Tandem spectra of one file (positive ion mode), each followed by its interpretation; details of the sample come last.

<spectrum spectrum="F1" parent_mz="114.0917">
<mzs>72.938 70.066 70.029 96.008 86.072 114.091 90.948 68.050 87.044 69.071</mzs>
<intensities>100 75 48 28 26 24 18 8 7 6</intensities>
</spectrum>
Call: Ion C6H12NO+, likely [M+H]+ of C6H11NO; structure open. tR 6.6 min.

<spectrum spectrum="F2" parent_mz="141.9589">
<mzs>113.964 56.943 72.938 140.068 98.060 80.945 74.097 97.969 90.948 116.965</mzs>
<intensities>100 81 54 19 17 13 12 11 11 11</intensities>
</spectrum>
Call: Reads as iron adduct ion (FeC3H4NO2+). tR 6.6 min.

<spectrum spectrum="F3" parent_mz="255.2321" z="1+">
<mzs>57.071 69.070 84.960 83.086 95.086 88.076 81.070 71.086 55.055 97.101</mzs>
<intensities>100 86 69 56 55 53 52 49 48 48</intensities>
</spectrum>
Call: By mass alone: 97.101 C7H13+, 95.086 C7H11+, 83.086 C6H11+, 81.070 C6H9+, 71.086 C5H11+, 69.070 C5H9+, 57.071 C4H9+, 55.055 C4H7+. No formula scored well. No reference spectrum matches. tR 6.6 min.

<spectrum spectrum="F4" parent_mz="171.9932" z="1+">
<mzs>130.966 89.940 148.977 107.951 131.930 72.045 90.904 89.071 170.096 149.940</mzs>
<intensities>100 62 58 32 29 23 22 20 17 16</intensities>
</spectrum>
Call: Likely inorganic or metal-containing ion. tR 6.6 min.

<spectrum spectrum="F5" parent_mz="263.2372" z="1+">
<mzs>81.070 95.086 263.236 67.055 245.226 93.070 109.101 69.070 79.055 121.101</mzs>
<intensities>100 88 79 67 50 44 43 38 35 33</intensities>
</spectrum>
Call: Composition C18H31O+; not identified further. tR 6.6 min.
Annotated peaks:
- 263.236 precursor
- 245.226 C18H29+ (H2O lost)
- 121.101 C9H13+ (C9H18O lost)
- 109.101 C8H13+ (C10H18O lost)
- 95.086 C7H11+ (C11H20O lost)
- 93.070 C7H9+ (C11H22O lost)
- 81.070 C6H9+ (C12H22O lost)
- 79.055 C6H7+ (C12H24O lost)
- 69.070 C5H9+ (C13H22O lost)
- 67.055 C5H7+ (C13H24O lost)

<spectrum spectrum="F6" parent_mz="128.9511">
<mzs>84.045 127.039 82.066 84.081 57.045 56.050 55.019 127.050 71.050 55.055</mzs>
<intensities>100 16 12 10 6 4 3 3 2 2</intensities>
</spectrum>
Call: Tentative composition C2H3Cl2O2+. A better scan would help confirm this. Some main peaks are unassigned, so the spectrum may be mixed. tR 6.6 min.

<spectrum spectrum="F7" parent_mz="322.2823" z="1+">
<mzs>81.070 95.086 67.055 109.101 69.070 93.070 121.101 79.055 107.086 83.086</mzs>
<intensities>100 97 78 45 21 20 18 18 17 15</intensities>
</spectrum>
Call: By mass alone: 121.101 C9H13+, 109.101 C8H13+, 107.086 C8H11+, 95.086 C7H11+, 93.070 C7H9+, 83.086 C6H11+, 81.070 C6H9+, 79.055 C6H7+, 69.070 C5H9+, 67.055 C5H7+. No formula scored well. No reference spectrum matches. tR 6.6 min.

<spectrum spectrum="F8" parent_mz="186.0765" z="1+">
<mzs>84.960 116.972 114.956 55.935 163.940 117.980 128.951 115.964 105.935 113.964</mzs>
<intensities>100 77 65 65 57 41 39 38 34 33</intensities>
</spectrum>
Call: Tentative composition C8H12NO4+. This ion alone may not settle the call. Some main peaks are unassigned, so the spectrum may be mixed. tR 6.6 min.

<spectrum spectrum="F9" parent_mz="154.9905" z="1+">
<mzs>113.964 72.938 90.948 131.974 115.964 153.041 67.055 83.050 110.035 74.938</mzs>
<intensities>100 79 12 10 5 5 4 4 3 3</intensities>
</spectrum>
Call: Reads as iron adduct ion (FeC4H7N2O+). tR 6.7 min.

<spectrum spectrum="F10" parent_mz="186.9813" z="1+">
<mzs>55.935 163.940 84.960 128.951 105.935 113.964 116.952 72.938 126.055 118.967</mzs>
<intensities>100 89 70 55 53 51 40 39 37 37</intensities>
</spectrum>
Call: Likely inorganic or metal-containing ion. tR 6.7 min.

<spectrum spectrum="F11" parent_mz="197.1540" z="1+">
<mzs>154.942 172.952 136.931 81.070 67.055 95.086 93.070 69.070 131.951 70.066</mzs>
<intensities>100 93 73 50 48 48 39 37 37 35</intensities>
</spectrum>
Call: By mass alone: 95.086 C7H11+, 93.070 C7H9+, 81.070 C6H9+, 69.070 C5H9+, 67.055 C5H7+. No formula scored well. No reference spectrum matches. tR 6.7 min.

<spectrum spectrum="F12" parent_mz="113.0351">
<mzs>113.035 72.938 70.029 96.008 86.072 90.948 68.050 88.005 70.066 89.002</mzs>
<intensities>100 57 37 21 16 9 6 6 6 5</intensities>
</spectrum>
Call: Composition C4H5N2O2+; not identified further. A better scan would help confirm this. tR 6.7 min.

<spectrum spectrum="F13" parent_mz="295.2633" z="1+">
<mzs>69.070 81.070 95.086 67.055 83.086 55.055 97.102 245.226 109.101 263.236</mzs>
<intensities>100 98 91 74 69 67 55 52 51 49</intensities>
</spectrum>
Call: A weak lead: FA 18:1;O methyl ester, C19H36O3, [M+H-H2O]+. tR 6.7 min.
Annotated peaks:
- 263.236 C18H31O+ (CH4O lost)
- 245.226 C18H29+ (CH6O2 lost)
- 109.101 C8H13+ (C11H22O2 lost)
- 97.102 C7H13+ (C12H22O2 lost)
- 95.086 C7H11+
- 83.086 C6H11+
- 81.070 C6H9+
- 69.070 C5H9+
- 67.055 C5H7+
- 55.055 C4H7+

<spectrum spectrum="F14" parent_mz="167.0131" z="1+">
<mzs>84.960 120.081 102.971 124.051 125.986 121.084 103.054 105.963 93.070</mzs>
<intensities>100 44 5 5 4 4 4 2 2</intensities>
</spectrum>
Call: Reads as calcium adduct ion (CaC5H7N2O2+). tR 6.7 min.

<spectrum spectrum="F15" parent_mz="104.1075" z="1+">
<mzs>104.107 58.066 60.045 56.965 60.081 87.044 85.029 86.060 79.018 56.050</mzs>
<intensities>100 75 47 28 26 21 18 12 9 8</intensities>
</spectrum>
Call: Tentative composition C5H14NO+. tR 6.7 min.
Annotated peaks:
- 104.107 precursor
- 60.081 C3H10N+ (C2H4O lost)
- 60.045 C2H6NO+ (C3H8 lost)
- 58.066 C3H8N+ (C2H6O lost)
- 56.050 C3H6N+ (C2H8O lost)

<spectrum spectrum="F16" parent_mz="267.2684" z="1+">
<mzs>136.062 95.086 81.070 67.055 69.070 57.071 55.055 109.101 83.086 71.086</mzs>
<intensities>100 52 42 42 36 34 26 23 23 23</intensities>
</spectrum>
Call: Composition C18H35O+; not identified further. tR 6.7 min.
Annotated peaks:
- 109.101 C8H13+ (C10H22O lost)
- 95.086 C7H11+ (C11H24O lost)
- 83.086 C6H11+ (C12H24O lost)
- 81.070 C6H9+ (C12H26O lost)
- 71.086 C5H11+ (C13H24O lost)
- 69.070 C5H9+ (C13H26O lost)
- 67.055 C5H7+
- 57.071 C4H9+
- 55.055 C4H7+

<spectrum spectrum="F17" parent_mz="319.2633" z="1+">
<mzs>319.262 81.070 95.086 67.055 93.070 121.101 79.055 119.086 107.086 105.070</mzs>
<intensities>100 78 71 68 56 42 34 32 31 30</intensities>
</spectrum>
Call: A weak lead: FA 20:3;O methyl ester, C21H36O3, [M+H-H2O]+. tR 6.7 min.
Annotated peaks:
- 319.262 precursor
- 121.101 C9H13+ (C12H22O2 lost)
- 119.086 C9H11+
- 107.086 C8H11+
- 105.070 C8H9+
- 95.086 C7H11+
- 93.070 C7H9+
- 81.070 C6H9+
- 79.055 C6H7+
- 67.055 C5H7+

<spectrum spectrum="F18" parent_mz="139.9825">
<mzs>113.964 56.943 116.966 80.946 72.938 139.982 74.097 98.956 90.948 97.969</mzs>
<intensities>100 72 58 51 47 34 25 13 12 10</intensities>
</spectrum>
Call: Likely inorganic or metal-containing ion. tR 6.8 min.

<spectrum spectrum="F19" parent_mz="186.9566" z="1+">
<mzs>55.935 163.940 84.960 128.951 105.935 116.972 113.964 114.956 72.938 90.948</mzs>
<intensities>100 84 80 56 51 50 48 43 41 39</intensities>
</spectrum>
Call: Likely inorganic or metal-containing ion. tR 6.8 min.

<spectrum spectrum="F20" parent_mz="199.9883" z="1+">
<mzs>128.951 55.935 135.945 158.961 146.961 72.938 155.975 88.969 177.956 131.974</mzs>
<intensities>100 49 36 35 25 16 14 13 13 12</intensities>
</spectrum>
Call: Likely inorganic or metal-containing ion. tR 6.8 min.

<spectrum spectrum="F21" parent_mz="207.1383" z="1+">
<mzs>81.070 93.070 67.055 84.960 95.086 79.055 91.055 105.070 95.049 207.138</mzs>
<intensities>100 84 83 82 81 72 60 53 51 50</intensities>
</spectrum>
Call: By mass alone: 105.070 C8H9+, 95.086 C7H11+, 95.049 C6H7O+, 93.070 C7H9+, 91.055 C7H7+, 81.070 C6H9+, 79.055 C6H7+, 67.055 C5H7+. No formula scored well. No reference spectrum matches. tR 6.8 min.

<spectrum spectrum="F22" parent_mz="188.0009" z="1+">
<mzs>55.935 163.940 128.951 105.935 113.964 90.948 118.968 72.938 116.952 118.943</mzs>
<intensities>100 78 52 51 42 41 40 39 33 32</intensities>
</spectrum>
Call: Likely inorganic or metal-containing ion. tR 6.8 min.

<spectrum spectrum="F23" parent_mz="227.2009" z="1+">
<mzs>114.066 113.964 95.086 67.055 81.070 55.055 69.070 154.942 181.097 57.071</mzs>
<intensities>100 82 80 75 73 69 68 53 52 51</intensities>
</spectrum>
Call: By mass alone: 95.086 C7H11+, 81.070 C6H9+, 69.070 C5H9+, 67.055 C5H7+, 57.071 C4H9+, 55.055 C4H7+. No formula scored well. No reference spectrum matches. tR 6.8 min.

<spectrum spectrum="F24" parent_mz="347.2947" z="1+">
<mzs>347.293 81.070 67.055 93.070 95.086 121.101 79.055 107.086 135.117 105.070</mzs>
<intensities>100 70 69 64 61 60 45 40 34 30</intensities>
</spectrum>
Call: Likely the lipid FA 23:4 (C23H38O2, [M+H]+). tR 6.8 min.
Annotated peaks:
- 347.293 precursor
- 135.117 C10H15+
- 121.101 C9H13+
- 107.086 C8H11+
- 105.070 C8H9+
- 95.086 C7H11+
- 93.070 C7H9+
- 81.070 C6H9+
- 79.055 C6H7+
- 67.055 C5H7+

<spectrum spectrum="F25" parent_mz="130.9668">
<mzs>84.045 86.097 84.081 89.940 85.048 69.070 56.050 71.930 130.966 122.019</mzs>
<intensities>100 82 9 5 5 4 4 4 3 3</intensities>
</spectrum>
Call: Reads as iron adduct ion (FeC2H5NO2+). A better scan would help confirm this. tR 6.8 min.

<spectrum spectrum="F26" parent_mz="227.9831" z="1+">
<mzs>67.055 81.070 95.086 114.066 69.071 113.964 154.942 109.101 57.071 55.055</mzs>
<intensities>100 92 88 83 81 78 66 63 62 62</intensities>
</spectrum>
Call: Reads as iron adduct ion (FeC6H8N2O4+). A better scan would help confirm this. tR 6.8 min.

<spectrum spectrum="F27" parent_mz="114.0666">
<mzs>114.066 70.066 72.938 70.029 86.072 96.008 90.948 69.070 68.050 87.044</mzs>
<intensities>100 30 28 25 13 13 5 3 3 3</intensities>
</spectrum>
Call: Tentative composition C4H8N3O+. tR 6.8 min.

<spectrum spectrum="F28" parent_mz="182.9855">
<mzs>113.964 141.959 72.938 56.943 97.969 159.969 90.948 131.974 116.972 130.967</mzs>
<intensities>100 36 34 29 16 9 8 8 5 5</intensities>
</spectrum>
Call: Likely inorganic or metal-containing ion. tR 6.8 min.

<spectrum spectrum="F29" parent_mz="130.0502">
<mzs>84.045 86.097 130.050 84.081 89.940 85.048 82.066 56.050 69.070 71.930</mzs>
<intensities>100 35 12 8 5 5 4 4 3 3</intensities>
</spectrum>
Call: [M+H]+ of C5H7NO3; probably Pyroglutamic acid, O=C1CCC(C(=O)O)N1 or a near isomer. tR 6.9 min.
Annotated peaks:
- 130.050 precursor
- 84.045 C4H6NO+ (CH2O2 lost)
Possible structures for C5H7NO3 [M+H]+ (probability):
- Pyroglutamic acid, O=C1CCC(C(=O)O)N1 (0.44)
- 4-hydroxy-2,3-dihydro-1H-pyrrole-2-carboxylic acid, O=C(O)C1CC(O)=CN1 (0.03)
- something else (0.53)

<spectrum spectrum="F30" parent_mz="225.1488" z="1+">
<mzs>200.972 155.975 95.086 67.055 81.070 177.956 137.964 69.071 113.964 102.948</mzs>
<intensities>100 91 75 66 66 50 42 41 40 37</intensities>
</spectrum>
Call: By mass alone: 95.086 C7H11+, 81.070 C6H9+, 69.071 C5H9+, 67.055 C5H7+. No formula scored well. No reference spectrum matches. tR 6.9 min.

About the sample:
Organism or sample type: Mus musculus
MS platform: Q Exactive Plus
Health: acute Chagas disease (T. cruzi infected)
Material: large intestine tissue
Intestine segment position: B
Treatment: benznidazole
Time: 10 days of treatment
Data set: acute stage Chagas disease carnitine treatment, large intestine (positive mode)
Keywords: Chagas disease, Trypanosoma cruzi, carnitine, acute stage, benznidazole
